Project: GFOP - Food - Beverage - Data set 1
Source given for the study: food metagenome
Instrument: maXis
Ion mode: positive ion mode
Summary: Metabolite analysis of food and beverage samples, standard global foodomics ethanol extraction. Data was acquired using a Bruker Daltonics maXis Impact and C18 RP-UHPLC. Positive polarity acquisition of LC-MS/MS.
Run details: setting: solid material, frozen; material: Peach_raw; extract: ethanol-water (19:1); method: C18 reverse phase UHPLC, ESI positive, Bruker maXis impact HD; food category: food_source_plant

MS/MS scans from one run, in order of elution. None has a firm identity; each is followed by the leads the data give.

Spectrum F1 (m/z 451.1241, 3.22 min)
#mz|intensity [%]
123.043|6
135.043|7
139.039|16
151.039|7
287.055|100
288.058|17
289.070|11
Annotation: Losses from the precursor: C6H10O5 to 289.070. Likely formula C21H22O11 ([M+H]+, ion C21H23O11+). Class: Flavonoids. Estimated probability 0.78.
Possible structures for C21H22O11 [M+H]+ (probability): Astilbin, CC1OC(OC2C(=O)c3c(O)cc(O)cc3OC2c2ccc(O)c(O)c2)C(O)C(O)C1O: 0.20; OCC1OC(OC2=Cc3c(O)cc(O)cc3OC2c2ccc(O)c(O)c2)C(O)C(O)C1O: 0.04; not listed: 0.76

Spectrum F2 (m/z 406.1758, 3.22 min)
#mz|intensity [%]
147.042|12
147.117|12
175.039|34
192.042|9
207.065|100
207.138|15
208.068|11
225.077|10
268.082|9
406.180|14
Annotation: By mass alone: 147.117 C11H15+.

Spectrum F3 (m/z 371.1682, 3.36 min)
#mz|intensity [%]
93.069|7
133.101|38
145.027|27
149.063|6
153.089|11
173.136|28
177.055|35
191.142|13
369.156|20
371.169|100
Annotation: By mass alone: 133.101 C10H13+, 93.069 C7H9+.

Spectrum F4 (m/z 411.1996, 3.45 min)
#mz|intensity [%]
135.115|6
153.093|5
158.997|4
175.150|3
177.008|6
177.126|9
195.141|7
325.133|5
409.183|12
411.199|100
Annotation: Composition C19H32NaO8+; not identified further. Another ion of the same compound would help confirm this.

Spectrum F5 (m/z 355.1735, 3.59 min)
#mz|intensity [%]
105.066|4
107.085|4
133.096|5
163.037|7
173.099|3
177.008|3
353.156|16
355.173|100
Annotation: Composition C16H28NaO7+; not identified further. A better scan would help confirm this.

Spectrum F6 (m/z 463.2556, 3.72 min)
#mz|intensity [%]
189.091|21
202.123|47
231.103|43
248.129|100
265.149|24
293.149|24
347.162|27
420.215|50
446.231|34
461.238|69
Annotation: Likely formula C23H34N4O6 ([M+H]+, ion C23H35N4O6+). Estimated probability 0.79.

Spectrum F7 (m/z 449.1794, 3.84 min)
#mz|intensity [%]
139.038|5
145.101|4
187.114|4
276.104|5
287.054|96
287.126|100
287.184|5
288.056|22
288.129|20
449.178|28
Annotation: Losses from the precursor: C6H10O5 to 287.126. Main product ions: 287.184 C15H27O5+, 287.126 C15H20NaO4+, 145.101 C11H13+. Likely formula C21H30O9 ([M+Na]+, ion C21H30NaO9+).

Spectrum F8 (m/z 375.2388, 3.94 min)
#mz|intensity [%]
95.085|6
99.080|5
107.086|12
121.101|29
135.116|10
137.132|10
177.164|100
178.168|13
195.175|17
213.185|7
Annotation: Losses from the precursor: C6H12O6 to 195.175. [M+H]+ of C19H34O7; a weak lead is Tsangane L 3-glucoside, CC1=C(CCC(C)O)C(C)(C)CC(OC2OC(CO)C(O)C(O)C2O)C1 or something close to it. Class: Prenol lipids. Estimated probability 0.65.
Possible structures for C19H34O7 [M+H]+ (probability): Tsangane L 3-glucoside, CC1=C(CCC(C)O)C(C)(C)CC(OC2OC(CO)C(O)C(O)C2O)C1: 0.34; CC1=C(CCC(C)OC2OC(CO)C(O)C(O)C2O)C(C)(C)CC(O)C1: 0.12; not listed: 0.54

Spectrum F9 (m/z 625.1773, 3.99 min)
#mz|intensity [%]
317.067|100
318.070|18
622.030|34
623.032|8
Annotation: Composition C28H33O16+; not identified further. Class: Flavonoids. A better scan would help confirm this. Estimated probability 0.95.

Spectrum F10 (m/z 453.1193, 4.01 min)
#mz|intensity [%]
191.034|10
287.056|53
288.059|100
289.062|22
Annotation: Composition C24H21O9+; not identified further. A better scan would help confirm this.

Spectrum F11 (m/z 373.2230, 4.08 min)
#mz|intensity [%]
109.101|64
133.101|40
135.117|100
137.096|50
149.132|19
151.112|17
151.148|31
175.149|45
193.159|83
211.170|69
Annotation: Losses from the precursor: C6H10O5 to 211.170, C6H12O6 to 193.159. Peaks explained: 211.170 C13H23O2+, 193.159 C13H21O+, 135.117 C10H15+. Likely formula C19H32O7 ([M+H]+, ion C19H33O7+). Class: Fatty Acyls. Estimated probability 0.96.
Possible structures for C19H32O7 [M+H]+ (probability): CC1=CC(=O)CC(C)(C)C1CCC(C)OC1OC(CO)C(O)C(O)C1O: 0.12; not listed: 0.88

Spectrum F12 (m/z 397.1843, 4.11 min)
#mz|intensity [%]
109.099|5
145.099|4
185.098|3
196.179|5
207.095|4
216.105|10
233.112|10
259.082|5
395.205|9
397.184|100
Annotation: Composition C18H30NaO8+; not identified further. A better scan would help confirm this.

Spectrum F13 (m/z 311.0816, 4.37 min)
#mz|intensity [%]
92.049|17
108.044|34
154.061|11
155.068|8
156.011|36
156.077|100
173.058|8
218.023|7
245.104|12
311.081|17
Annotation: Likely Sulfadimethoxine, COc1cc(NS(=O)(=O)c2ccc(N)cc2)nc(OC)n1 (C12H14N4O4S, [M+H]+). Class: Benzene and substituted derivatives. Estimated probability 0.79.
Possible structures for C12H14N4O4S [M+H]+ (probability): Sulfadimethoxine, COc1cc(NS(=O)(=O)c2ccc(N)cc2)nc(OC)n1: 0.79; sulphamoprine, COc1cc(OC)nc(NS(=O)(=O)c2ccc(N)cc2)n1: 0.09; Sulfadoxine, COc1ncnc(NS(=O)(=O)c2ccc(N)cc2)c1OC: 0.05; not listed: 0.07

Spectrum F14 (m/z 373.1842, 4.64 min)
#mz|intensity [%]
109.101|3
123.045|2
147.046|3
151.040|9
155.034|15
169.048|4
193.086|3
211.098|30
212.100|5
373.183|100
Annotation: By mass alone: 109.101 C8H13+.

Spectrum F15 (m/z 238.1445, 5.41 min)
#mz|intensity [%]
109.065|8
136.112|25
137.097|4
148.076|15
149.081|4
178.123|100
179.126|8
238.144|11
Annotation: Losses from the precursor: C2H4O2 to 178.123. Likely formula C13H19NO3 ([M+H]+, ion C13H20NO3+). Estimated probability 0.86.

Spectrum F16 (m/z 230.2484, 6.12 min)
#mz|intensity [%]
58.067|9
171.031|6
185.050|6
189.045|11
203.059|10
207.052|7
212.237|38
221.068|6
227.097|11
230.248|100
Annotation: Losses from the precursor: H2O to 212.237. Composition C14H32NO+; not identified further.

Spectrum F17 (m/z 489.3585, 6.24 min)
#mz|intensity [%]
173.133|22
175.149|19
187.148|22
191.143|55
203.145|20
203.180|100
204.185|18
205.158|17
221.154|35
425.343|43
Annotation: Losses from the precursor: CH2O2 + H2O to 425.343. [M+H]+ of C30H48O5; a weak lead is bayogenin, CC1(C)CCC2(C(=O)O)CCC3(C)C(=CCC4C5(C)CC(O)C(O)C(C)(CO)C5CCC43C)C2C1 or something close to it. Estimated probability 0.60.
Possible structures for C30H48O5 [M+H]+ (probability): bayogenin, CC1(C)CCC2(C(=O)O)CCC3(C)C(=CCC4C5(C)CC(O)C(O)C(C)(CO)C5CCC43C)C2C1: 0.34; Asiatic Acid, CC1CCC2(C(=O)O)CCC3(C)C(=CCC4C5(C)CC(O)C(O)C(C)(CO)C5CCC43C)C2C1C: 0.21; CC1CCC2(C(=O)O)CCC3(C)C(=CCC4C5(CO)CC(O)C(O)C(C)(C)C5CCC43C)C2C1C: 0.03; not listed: 0.42

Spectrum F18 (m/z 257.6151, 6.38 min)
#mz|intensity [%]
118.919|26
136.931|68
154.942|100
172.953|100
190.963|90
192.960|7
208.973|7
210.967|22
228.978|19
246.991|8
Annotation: Likely inorganic or metal-containing ion. Estimated probability 0.80.

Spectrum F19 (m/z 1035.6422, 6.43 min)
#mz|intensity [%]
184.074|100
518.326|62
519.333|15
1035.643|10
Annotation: Probably LPC 18:3, C26H48NO7P, as [2M+H]+. Another ion of the same compound would help confirm this. Estimated probability 0.83.

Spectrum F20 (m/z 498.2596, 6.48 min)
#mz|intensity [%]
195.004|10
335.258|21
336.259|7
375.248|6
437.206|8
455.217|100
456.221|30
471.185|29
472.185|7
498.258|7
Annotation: A weak lead: LPE 18:3, C23H42NO7P, [M+Na]+. Estimated probability 0.62.

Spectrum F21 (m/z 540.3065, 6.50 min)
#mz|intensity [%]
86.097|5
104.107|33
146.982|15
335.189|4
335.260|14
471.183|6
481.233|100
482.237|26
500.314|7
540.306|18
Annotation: Losses from the precursor: C3H9N to 481.233. Likely formula C26H48NO7P ([M+Na]+, ion C26H48NNaO7P+). Class: Glycerophospholipids. Estimated probability 0.96.

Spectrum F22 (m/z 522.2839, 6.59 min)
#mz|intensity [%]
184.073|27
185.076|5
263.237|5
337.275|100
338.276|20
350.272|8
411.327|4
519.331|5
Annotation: Peaks explained: 337.275 C21H37O3+, 263.237 C18H31O+, 184.073 C5H15NO4P+. A weak lead: LPS 18:2, C24H44NO9P, [M+H]+. Estimated probability 0.56.

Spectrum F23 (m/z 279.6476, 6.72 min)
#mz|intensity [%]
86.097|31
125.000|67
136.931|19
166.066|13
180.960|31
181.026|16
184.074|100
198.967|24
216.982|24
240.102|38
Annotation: Not annotated.

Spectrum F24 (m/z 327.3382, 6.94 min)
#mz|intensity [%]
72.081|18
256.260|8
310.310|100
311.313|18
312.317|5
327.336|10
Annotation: Losses from the precursor: NH3 to 310.310. Likely formula C20H42N2O ([M+H]+, ion C20H43N2O+). Class: Fatty Acyls. Estimated probability 0.99.
Possible structures for C20H42N2O [M+H]+ (probability): palmitoylputrescine, CCCCCCCCCCCCCCCC(=O)NCCCCN: 0.30; N-(2-aminoethyl)octadecanamide, CCCCCCCCCCCCCCCCCC(=O)NCCN: 0.04; not listed: 0.66

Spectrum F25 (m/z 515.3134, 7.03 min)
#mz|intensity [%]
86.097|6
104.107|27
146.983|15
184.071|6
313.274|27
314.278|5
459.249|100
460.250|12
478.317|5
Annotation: Losses from the precursor: C4H8 to 459.249. By mass alone: 104.107 C5H14NO+, 86.097 C5H12N+. Often a marker: 104.107 (choline); isomers are possible.

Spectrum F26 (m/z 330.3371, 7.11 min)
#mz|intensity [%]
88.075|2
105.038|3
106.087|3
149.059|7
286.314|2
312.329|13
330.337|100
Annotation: Ion formula probably C20H44NO2+. A better scan would help confirm this.

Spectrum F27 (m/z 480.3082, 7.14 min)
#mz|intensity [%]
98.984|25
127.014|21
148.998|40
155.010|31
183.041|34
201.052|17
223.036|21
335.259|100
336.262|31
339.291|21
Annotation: Ion formula probably C23H47NO7P+. Class: Glycerophospholipids. Estimated probability 0.79.

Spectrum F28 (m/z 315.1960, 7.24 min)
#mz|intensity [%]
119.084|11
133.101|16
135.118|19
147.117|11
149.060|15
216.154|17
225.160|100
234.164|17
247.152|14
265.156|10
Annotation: Composition C20H27O3+; not identified further. A better scan would help confirm this. Much of the strong signal is not assigned to this ion.

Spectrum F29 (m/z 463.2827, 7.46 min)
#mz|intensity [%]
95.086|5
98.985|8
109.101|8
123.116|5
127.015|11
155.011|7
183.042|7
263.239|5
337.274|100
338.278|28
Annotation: [M+H]+ of C23H43O7P; a weak lead is CCCCCC=CCC=CCCCCCCCC(=O)OCC(O)COP(=O)(O)OCC or something close to it. Class: Glycerophospholipids. Estimated probability 0.53.
Possible structures for C23H43O7P [M+H]+ (probability): CCCCCC=CCC=CCCCCCCCC(=O)OCC(O)COP(=O)(O)OCC: 0.41; CCCCCC=CCC=CCCCCCCCC(=O)OC(CO)COP(=O)(O)OCC (in silico): 0.05; not listed: 0.54

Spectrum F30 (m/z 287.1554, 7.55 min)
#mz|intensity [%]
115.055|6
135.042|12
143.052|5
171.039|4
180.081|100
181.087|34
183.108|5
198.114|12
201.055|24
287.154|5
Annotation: Ion formula probably C20H19N2+. A better scan would help confirm this. Estimated probability 0.70.

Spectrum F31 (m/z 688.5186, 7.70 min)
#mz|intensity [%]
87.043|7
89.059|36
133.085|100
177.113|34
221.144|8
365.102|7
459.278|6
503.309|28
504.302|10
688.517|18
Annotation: Likely formula C34H70O12 ([M+NH4]+, ion C34H74NO12+). A better scan would help confirm this. Estimated probability 0.71.
Possible structures for C34H70O12 [M+NH4]+ (probability): CCCCCCCCCCCCOCCOCCOCCOCCOCCOCCOCCOCCOCCOCCOCCO: 0.35; not listed: 0.65

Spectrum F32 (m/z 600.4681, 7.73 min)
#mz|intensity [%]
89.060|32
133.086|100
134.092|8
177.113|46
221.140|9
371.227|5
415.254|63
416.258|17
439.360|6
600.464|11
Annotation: Fragments: 415.254 C18H39O10+, 133.086 C6H13O3+. [M+NH4]+ of C30H62O10; probably Polidocanol, CCCCCCCCCCCCOCCOCCOCCOCCOCCOCCOCCOCCOCCO or a near isomer. Class: Organooxygen compounds. Estimated probability 0.73.
Possible structures for C30H62O10 [M+NH4]+ (probability): Polidocanol, CCCCCCCCCCCCOCCOCCOCCOCCOCCOCCOCCOCCOCCO: 0.73; not listed: 0.27

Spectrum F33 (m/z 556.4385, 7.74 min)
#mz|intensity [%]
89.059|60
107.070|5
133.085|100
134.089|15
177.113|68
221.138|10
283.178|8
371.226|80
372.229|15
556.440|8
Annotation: By mass alone: 107.070 C4H11O3+, 89.059 C4H9O2+. Often a marker: 89.059 (polyethylene glycol unit); isomers are possible.

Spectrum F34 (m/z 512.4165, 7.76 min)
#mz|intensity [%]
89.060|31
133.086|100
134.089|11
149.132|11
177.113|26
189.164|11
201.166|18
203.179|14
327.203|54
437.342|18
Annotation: Fragments: 203.179 C15H23+, 189.164 C14H21+, 177.113 C8H17O4+, 149.132 C11H17+, 133.086 C6H13O3+, 89.060 C4H9O2+. Likely formula C26H54O8 ([M+NH4]+, ion C26H58NO8+). Class: Organooxygen compounds. Estimated probability 0.89.
Possible structures for C26H54O8 [M+NH4]+ (probability): Dodecylheptaglycol, CCCCCCCCCCCCOCCOCCOCCOCCOCCOCCOCCO: 0.28; CCCCCCCCCCC(C)OCCOCCOCCOCCOCCOCCOCCO (in silico): 0.05; not listed: 0.67
